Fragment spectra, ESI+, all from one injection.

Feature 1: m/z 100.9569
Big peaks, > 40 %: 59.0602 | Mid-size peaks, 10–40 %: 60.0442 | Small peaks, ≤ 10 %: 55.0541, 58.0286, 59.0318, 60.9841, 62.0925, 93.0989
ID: Unassigned. RT 11.5 min.

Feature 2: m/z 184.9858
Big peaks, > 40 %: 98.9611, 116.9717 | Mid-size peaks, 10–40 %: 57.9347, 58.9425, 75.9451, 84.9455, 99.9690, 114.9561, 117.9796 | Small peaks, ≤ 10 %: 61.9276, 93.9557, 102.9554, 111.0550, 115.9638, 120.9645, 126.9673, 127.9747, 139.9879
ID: Reads as inorganic or metal-containing ion. RT 11.3 min.

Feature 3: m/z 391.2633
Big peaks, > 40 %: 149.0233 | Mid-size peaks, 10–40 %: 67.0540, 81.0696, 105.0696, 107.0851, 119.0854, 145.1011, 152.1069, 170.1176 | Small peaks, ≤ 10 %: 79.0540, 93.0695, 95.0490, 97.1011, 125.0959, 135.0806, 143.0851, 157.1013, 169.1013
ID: Small ions: 170.1176 C9H16NO2+, 169.1013 C13H13+, 157.1013 C12H13+, 152.1069 C9H14NO+, 145.1011 C11H13+, 143.0851 C11H11+, 135.0806 C9H11O+, 125.0959 C8H13O+, 119.0854 C9H11+, 107.0851 C8H11+, 105.0696 C8H9+, 97.1011 C7H13+, 95.0490 C6H7O+, 93.0695 C7H9+, 81.0696 C6H9+, 79.0540 C6H7+, 67.0540 C5H7+. Ranked ion formulas (unconfirmed): C19H39N2O4S+, score 0.23. RT 11.3 min.

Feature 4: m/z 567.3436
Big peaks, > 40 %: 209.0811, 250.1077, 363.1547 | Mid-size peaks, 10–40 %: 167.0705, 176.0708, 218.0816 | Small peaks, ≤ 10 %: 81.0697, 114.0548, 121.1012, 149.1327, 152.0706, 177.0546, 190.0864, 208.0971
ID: Small ions: 167.0705 C9H11O3+, 121.1012 C9H13+, 114.0548 C5H8NO2+. Ranked ion formulas (unconfirmed): C33H47N2O6+, score 0.45. RT 11.5 min.

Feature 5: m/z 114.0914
Big peaks, > 40 %: 69.0697 [C5H9+], 72.9369, 79.0540 [C6H7+], 114.0912 [C6H12NO+ (precursor)] | Mid-size peaks, 10–40 %: 55.0177 [C3H3O+], 55.0541 [C4H7+], 58.0649 [C3H8N+], 67.0540 [C5H7+], 68.0492 [C4H6N+], 69.0333 [C4H5O+], 86.0598 [C4H8NO+], 90.9475, 91.0004, 96.0806 [C6H10N+] | Small peaks, ≤ 10 %: 56.0129 [C2H2NO+], 56.0493 [C3H6N+], 63.9272, 72.0806 [C4H10N+]
ID: Ion C6H12NO+, likely [M+H]+ of C6H11NO; structure open. RT 11.6 min.
Ranked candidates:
- Caprolactam, OC1=NCCCCC1 as [M+H]+ 0.12
- Aminocaproic acid, NCCCCCC(=O)O as [M+H-H2O]+ 0.04
- Leucine, CC(C)CC(N)C(=O)O as [M+H-H2O]+ 0.04
- 3-iminohexan-2-one, CCCC(=N)C(C)=O as [M+H]+ 0.03
- none of these 0.77

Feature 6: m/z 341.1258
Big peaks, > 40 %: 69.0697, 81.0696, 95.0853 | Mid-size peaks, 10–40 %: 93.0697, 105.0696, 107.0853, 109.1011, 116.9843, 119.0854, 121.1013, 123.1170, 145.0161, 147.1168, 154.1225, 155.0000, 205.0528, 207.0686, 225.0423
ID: Small ions: 154.1225 C9H16NO+, 147.1168 C11H15+, 123.1170 C9H15+, 121.1013 C9H13+, 119.0854 C9H11+, 109.1011 C8H13+, 107.0853 C8H11+, 105.0696 C8H9+, 95.0853 C7H11+, 93.0697 C7H9+, 81.0696 C6H9+, 69.0697 C5H9+. RT 11.1 min.

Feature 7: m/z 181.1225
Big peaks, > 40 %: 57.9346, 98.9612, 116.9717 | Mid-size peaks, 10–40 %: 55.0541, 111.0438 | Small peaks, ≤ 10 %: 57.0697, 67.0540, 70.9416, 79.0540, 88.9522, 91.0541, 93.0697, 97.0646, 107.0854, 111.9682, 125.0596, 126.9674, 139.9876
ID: Ion C11H17O2+, likely [M+H]+ of C11H16O2; structure open. Much of the strong signal is not assigned to this ion. RT 11.4 min.

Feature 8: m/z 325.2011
Big peaks, > 40 %: 209.1174 [C12H17O3+] | Mid-size peaks, 10–40 %: 115.0386 [C5H7O3+], 153.0547 [C8H9O3+], 154.1226, 237.1120 [C13H17O4+] | Small peaks, ≤ 10 %: 109.1009 [C8H13+], 111.0435 [C6H7O2+], 181.0488 [C9H9O4+], 191.1061 [C12H15O2+], 249.0281, 271.8444
ID: Ion C18H29O5+, likely [M+H]+ of C18H28O5; structure open. RT 11.2 min.

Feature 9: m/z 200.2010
Big peaks, > 40 %: 55.9342, 57.0697 [C4H9+], 88.0754 [C4H10NO+], 102.0911 [C5H12NO+] | Mid-size peaks, 10–40 %: 55.0540 [C4H7+], 71.0852 [C5H11+], 72.9368, 74.0597 [C3H8NO+], 90.9474, 128.9506, 200.2010 [C12H26NO+ (precursor)] | Small peaks, ≤ 10 %: 69.0696 [C5H9+], 71.0488 [C4H7O+], 83.0852 [C6H11+], 107.9502, 114.9712, 116.1068 [C6H14NO+], 135.9452
ID: Tentatively Dodecanamide, CCCCCCCCCCCC(N)=O or a related isomer (C12H25NO, [M+H]+). Likely class: Fatty Acyls. RT 11.3 min.
Ranked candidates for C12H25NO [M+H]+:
- Dodecanamide, CCCCCCCCCCCC(N)=O 0.42
- none of these 0.58

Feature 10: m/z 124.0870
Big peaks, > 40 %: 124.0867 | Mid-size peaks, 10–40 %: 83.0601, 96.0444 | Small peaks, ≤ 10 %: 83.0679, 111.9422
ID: Composition C6H10N3+; not identified further. RT 11.4 min.

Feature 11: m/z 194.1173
Big peaks, > 40 %: 58.0649 [C3H8N+], 135.0439 [C8H7O2+] | Mid-size peaks, 10–40 %: 107.0489 [C7H7O+] | Small peaks, ≤ 10 %: 70.9417, 88.9521, 111.9681, 123.9769
ID: Tentatively (4-carboxyphenyl)methyl-trimethylazanium, C[N+](C)(C)Cc1ccc(C(=O)O)cc1 or a related isomer (C11H16NO2, [M]+). RT 11.1 min.
Ranked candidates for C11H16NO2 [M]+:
- (4-carboxyphenyl)methyl-trimethylazanium, C[N+](C)(C)Cc1ccc(C(=O)O)cc1 0.48
- (3-carboxyphenyl)methyl-trimethylazanium, C[N+](C)(C)Cc1cccc(C(=O)O)c1 0.06
- none of these 0.46

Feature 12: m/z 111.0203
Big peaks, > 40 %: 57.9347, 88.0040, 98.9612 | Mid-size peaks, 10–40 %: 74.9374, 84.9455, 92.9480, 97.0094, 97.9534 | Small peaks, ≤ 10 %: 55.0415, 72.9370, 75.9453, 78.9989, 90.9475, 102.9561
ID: Reads as inorganic or metal-containing ion. RT 11.3 min.

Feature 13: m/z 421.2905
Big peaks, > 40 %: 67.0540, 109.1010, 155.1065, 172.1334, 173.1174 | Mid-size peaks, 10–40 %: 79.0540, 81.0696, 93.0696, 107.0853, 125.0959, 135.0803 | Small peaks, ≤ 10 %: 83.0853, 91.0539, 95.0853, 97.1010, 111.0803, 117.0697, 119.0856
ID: Ranked ion formulas (unconfirmed): C20H41N2O7+, score 0.56. Under C20H41N2O7+: fragments: 173.1174 C9H17O3+, 172.1334 C9H18NO2+, 155.1065 C9H15O2+, 135.0803 C9H11O+, 125.0959 C8H13O+, 119.0856 C9H11+, 117.0697 C9H9+, 111.0803 C7H11O+, 109.1010 C8H13+, 107.0853 C8H11+, 97.1010 C7H13+, 95.0853 C7H11+, 93.0696 C7H9+, 91.0539 C7H7+, 83.0853 C6H11+, 81.0696 C6H9+, 79.0540 C6H7+, 67.0540 C5H7+. RT 11.6 min.

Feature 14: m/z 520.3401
Big peaks, > 40 %: 184.0735 [C5H15NO4P+], 337.2737 [C21H37O3+] | Mid-size peaks, 10–40 %: 81.0698 [C6H9+], 86.0963 [C5H12N+], 95.0855 [C7H11+], 185.0768, 186.0780 | Small peaks, ≤ 10 %: 83.0854 [C6H11+], 88.0392 [C3H6NO2+], 93.0696 [C7H9+], 97.1013 [C7H13+], 109.1011 [C8H13+], 121.1012 [C9H13+], 123.1169, 124.9996 [C2H6O4P+], 133.1014 [C10H13+], 147.1169, 263.2379
ID: Ion C26H51NO7P+, likely [M+H]+ of C26H50NO7P; structure open. A better scan would help confirm this. RT 11.5 min.

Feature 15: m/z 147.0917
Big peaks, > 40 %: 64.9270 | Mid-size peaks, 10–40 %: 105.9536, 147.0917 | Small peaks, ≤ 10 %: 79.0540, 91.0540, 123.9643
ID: Ion formula probably C9H11N2+. This spectrum alone may not be enough to confirm it. Much of the strong signal is not assigned to this ion. RT 11.2 min.

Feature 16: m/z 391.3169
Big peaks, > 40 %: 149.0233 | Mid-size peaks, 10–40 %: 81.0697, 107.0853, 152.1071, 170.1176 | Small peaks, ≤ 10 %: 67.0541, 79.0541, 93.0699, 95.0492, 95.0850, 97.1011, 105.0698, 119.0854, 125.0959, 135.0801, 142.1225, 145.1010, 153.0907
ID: Small ions: 170.1176 C9H16NO2+, 152.1071 C9H14NO+, 145.1010 C11H13+, 142.1225 C8H16NO+, 135.0801 C9H11O+, 125.0959 C8H13O+, 119.0854 C9H11+, 107.0853 C8H11+, 105.0698 C8H9+, 97.1011 C7H13+, 95.0850 C7H11+, 95.0492 C6H7O+, 93.0699 C7H9+, 81.0697 C6H9+, 79.0541 C6H7+, 67.0541 C5H7+. RT 11.3 min.

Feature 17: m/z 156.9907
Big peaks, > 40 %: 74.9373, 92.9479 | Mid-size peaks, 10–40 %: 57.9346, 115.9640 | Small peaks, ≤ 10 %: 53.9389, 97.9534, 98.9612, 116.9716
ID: Reads as inorganic or metal-containing ion. RT 11.5 min.

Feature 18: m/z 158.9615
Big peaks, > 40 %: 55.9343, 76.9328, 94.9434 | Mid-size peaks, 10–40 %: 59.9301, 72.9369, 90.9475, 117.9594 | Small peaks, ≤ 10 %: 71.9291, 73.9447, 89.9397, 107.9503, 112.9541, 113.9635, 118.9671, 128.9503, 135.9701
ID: Reads as inorganic or metal-containing ion. RT 11.3 min.

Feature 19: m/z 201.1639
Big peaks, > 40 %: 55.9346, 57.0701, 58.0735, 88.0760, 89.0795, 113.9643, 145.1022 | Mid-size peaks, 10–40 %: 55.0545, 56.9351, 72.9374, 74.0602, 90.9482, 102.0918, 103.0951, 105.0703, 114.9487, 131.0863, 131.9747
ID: Ion formula probably C15H21+. Much of the strong signal is not assigned to this ion. RT 11.3 min.

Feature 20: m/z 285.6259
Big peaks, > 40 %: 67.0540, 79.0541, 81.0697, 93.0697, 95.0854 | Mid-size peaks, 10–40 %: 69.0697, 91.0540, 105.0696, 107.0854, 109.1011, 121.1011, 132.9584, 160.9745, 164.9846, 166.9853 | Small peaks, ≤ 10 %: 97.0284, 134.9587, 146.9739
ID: Small ions: 81.0697 C6H9+, 79.0541 C6H7+, 69.0697 C5H9+, 67.0540 C5H7+. RT 11.6 min.

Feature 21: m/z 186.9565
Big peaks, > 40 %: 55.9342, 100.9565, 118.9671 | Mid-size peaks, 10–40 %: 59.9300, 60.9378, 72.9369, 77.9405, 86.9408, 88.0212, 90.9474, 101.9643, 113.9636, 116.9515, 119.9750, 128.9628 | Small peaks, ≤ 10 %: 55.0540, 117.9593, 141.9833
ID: Reads as inorganic or metal-containing ion. RT 11.1 min.

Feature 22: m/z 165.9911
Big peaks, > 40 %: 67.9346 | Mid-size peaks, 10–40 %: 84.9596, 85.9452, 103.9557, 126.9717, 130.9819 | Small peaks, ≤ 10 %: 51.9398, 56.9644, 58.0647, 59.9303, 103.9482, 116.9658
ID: Reads as inorganic or metal-containing ion. RT 11.1 min.

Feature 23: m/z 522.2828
Big peaks, > 40 %: 184.0734 [C5H15NO4P+], 185.0766, 337.2735 [C21H37O3+] | Mid-size peaks, 10–40 %: 81.0698 [C6H9+], 83.0854 [C6H11+], 95.0854 [C7H11+], 109.1010 [C8H13+], 186.0777 | Small peaks, ≤ 10 %: 79.0540 [C6H7+], 86.0963 [C5H12N+], 88.0391 [C3H6NO2+], 93.0696 [C7H9+], 97.1010 [C7H13+], 121.1012 [C9H13+], 123.1168 [C9H15+], 124.9998 [C2H6O4P+], 133.1011 [C10H13+], 147.1168 [C11H15+]
ID: A weak lead: LPS 18:2, C24H44NO9P, [M+H]+. RT 11.5 min.

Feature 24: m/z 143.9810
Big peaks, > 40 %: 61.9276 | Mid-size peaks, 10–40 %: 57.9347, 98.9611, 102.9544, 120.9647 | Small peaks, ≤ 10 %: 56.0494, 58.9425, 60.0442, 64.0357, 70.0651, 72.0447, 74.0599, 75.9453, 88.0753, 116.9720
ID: Reads as inorganic or metal-containing ion. RT 11.5 min.

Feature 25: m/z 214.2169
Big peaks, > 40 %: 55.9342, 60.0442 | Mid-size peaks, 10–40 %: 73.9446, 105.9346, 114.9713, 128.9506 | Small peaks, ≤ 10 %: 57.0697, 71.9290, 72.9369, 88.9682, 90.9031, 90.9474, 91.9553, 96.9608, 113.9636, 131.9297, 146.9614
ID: Reads as inorganic or metal-containing ion. RT 11.5 min.

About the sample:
Species: Piper
Mass spectrometer: Orbitrap ID-X
Preparation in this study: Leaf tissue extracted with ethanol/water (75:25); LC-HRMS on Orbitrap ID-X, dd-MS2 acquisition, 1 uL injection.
Extract: ethanol/water 75:25
Method: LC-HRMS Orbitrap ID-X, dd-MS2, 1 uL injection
Material: leaf
Study: Piper Plants LC-HRMS Screening
